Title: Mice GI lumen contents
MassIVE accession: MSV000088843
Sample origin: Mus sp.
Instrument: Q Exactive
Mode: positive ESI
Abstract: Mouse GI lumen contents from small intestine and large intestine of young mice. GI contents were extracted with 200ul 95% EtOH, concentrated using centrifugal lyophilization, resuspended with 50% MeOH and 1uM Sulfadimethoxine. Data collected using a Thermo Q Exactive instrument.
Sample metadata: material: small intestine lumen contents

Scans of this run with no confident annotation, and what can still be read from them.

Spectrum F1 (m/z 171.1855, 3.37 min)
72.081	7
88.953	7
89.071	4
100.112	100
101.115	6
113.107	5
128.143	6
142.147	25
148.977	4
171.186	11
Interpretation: C10H23N2+; most likely C10H22N2 as [M+H]+. No structure assigned.
Candidates for C10H22N2 [M+H]+, with the chance of each: N,N,N',N'-tetraethylethene-1,2-diamine, CCN(C=CN(CC)CC)CC, p=0.17; something else, p=0.83
Peak assignments: 72.081: C4H10N+ (loss of C6H13N); 100.112: C6H14N+ (loss of C4H9N); 113.107: C6H13N2+ (loss of C4H10); 128.143: C8H18N+ (loss of C2H5N); 171.186: precursor

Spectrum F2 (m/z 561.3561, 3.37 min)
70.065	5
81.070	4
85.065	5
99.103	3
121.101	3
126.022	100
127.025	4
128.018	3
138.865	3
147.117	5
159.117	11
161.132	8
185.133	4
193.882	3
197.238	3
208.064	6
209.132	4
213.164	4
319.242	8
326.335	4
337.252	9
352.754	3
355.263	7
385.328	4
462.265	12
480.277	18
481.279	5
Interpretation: Tentative composition C28H53N2O7S+. A better scan would help confirm this.
Candidates for C28H49NO7S [M+NH4]+, with the chance of each: CCC1C(O)C2C3CCC(C(C)CCC(=O)NCCS(=O)(=O)O)C3(C)CC(O)C2C2(C)CCC(O)CC12, p=0.24; CC(CC(C)C1CCC2C3C(O)C(C)C4CC(O)CCC4(C)C3CC(O)C12C)C(=O)NCCS(=O)(=O)O, p=0.05; something else, p=0.71
Peak assignments: 70.065: C4H8N+; 81.070: C6H9+; 85.065: C5H9O+; 126.022: C2H8NO3S+; 147.117: C11H15+; 159.117: C12H15+; 161.132: C12H17+; 208.064: C7H14NO4S+; 213.164: C16H21+; 319.242: C16H35N2O2S+; 337.252: C16H37N2O3S+; 480.277: C26H42NO5S+ (loss of C2H11NO2)

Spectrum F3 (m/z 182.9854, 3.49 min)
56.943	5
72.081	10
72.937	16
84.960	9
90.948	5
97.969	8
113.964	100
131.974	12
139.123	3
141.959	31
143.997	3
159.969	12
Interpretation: Reads as inorganic or metal-containing ion.

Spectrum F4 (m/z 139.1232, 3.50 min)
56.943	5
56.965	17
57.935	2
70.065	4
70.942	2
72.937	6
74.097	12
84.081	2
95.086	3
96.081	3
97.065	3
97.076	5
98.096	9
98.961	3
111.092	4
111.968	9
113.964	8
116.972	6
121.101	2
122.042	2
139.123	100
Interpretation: Tentative composition C8H15N2+. The call may need more than this one scan.

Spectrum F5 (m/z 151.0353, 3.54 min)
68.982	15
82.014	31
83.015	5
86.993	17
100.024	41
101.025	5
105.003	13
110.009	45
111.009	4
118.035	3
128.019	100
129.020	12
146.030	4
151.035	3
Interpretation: Reads as magnesium adduct ion (MgC5H7N2O2+).

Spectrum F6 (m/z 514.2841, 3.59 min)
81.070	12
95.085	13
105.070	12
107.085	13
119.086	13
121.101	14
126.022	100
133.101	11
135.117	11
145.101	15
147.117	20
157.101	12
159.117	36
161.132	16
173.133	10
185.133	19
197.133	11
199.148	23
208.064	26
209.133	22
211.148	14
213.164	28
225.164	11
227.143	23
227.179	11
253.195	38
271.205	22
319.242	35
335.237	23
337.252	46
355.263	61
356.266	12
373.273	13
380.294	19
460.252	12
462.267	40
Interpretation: Tentative composition C26H44NO7S+. Likely class: Steroids and steroid derivatives.
Peak assignments: 81.070: C6H9+; 95.085: C7H11+; 105.070: C8H9+; 107.085: C8H11+; 119.086: C9H11+; 121.101: C9H13+; 126.022: C2H8NO3S+; 133.101: C10H13+; 135.117: C10H15+; 145.101: C11H13+; 147.117: C11H15+; 157.101: C12H13+; 159.117: C12H15+; 161.132: C12H17+; 173.133: C13H17+; 185.133: C14H17+; 197.133: C15H17+; 199.148: C15H19+; 208.064: C7H14NO4S+; 209.133: C16H17+; 211.148: C16H19+; 213.164: C16H21+; 225.164: C17H21+; 227.143: C16H19O+; 227.179: C17H23+; 253.195: C19H25+; 271.205: C19H27O+; 319.242: C24H31+; 335.237: C24H31O+; 337.252: C24H33O+; 355.263: C24H35O2+; 373.273: C24H37O3+; 460.252: C26H38NO4S+ (loss of 3 H2O)

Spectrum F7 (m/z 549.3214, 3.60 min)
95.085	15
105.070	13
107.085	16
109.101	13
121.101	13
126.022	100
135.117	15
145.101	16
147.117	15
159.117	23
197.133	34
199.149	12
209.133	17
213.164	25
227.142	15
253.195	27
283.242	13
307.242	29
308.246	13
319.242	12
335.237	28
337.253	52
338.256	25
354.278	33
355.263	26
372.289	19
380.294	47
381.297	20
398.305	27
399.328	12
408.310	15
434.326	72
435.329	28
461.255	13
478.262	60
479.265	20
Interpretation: Tentative composition C26H49N2O8S+. A better scan would help confirm this.
Peak assignments: 95.085: C7H11+; 105.070: C8H9+; 107.085: C8H11+; 109.101: C8H13+; 121.101: C9H13+; 126.022: C2H8NO3S+; 135.117: C10H15+; 145.101: C11H13+; 147.117: C11H15+; 159.117: C12H15+; 197.133: C15H17+; 199.149: C15H19+; 213.164: C16H21+; 227.142: C16H19O+; 253.195: C19H25+; 283.242: C21H31+; 354.278: C24H36NO+; 355.263: C24H35O2+; 372.289: C24H38NO2+; 399.328: C24H47O2S+; 408.310: C24H42NO4+; 461.255: C23H41O7S+ (loss of C3H8N2O); 478.262: C26H40NO5S+ (loss of H9NO3)

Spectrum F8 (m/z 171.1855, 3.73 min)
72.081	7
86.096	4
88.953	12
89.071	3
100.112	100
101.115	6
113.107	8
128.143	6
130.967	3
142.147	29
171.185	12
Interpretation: C10H23N2+; most likely C10H22N2 as [M+H]+. No structure assigned.
Candidates for C10H22N2 [M+H]+, with the chance of each: N,N,N',N'-tetraethylethene-1,2-diamine, CCN(C=CN(CC)CC)CC, p=0.17; something else, p=0.83
Peak assignments: 72.081: C4H10N+ (loss of C6H13N); 86.096: C5H12N+ (loss of C5H11N); 100.112: C6H14N+ (loss of C4H9N); 113.107: C6H13N2+ (loss of C4H10); 128.143: C8H18N+ (loss of C2H5N); 171.185: precursor

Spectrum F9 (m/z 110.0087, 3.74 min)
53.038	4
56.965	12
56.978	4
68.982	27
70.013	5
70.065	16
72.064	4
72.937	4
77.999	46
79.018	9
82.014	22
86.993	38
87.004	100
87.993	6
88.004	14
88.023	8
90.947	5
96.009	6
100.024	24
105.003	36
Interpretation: Reads as magnesium adduct ion (MgC3H4NO2+).

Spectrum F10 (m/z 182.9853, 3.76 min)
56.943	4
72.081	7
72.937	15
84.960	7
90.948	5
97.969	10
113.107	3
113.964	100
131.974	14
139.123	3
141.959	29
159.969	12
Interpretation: Reads as inorganic or metal-containing ion.

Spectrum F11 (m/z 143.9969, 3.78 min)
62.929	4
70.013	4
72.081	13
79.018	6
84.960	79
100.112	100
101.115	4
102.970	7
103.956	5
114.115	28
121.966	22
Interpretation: Reads as inorganic or metal-containing ion. A better scan would help confirm this.

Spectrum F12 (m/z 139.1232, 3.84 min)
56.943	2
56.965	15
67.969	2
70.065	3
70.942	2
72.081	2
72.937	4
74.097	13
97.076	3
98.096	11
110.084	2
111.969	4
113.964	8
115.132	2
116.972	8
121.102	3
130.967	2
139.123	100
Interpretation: Tentative composition C8H15N2+. The call may need more than this one scan.

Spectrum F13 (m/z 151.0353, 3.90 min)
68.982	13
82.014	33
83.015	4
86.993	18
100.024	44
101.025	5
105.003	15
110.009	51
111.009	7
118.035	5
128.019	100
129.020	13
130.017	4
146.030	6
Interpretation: Reads as magnesium adduct ion (MgC5H7N2O2+).

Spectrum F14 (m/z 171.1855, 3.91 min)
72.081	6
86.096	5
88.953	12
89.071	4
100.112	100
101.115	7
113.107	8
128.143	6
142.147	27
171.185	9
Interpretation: C10H23N2+; most likely C10H22N2 as [M+H]+. No structure assigned.
Candidates for C10H22N2 [M+H]+, with the chance of each: N,N,N',N'-tetraethylethene-1,2-diamine, CCN(C=CN(CC)CC)CC, p=0.17; something else, p=0.83
Peak assignments: 72.081: C4H10N+ (loss of C6H13N); 86.096: C5H12N+ (loss of C5H11N); 100.112: C6H14N+ (loss of C4H9N); 113.107: C6H13N2+ (loss of C4H10); 128.143: C8H18N+ (loss of C2H5N); 171.185: precursor

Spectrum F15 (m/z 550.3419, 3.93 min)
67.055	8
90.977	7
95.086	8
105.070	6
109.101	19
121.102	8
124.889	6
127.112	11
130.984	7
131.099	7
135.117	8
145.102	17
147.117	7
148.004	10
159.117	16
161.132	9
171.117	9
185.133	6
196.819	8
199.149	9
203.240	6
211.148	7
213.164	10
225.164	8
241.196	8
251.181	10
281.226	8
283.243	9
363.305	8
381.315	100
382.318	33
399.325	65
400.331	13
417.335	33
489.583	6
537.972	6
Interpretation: The ion is C27H52NO8S+. A better scan would help confirm this.

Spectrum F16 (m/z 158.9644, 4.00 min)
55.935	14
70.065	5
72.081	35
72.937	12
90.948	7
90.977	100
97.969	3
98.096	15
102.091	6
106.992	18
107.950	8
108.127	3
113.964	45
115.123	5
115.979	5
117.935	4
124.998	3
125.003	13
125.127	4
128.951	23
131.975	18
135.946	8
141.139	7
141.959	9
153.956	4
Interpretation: Reads as inorganic or metal-containing ion.
